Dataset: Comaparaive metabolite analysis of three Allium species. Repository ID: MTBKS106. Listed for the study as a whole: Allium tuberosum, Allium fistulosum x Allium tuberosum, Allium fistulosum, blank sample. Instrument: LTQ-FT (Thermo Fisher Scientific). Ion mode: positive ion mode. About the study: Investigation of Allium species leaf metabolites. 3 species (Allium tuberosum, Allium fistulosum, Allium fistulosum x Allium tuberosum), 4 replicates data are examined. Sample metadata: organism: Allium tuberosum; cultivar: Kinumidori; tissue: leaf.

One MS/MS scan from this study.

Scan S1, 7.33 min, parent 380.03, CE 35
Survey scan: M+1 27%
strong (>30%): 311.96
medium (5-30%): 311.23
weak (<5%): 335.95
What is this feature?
Likely inorganic or metal-containing ion. Estimated probability 0.80.
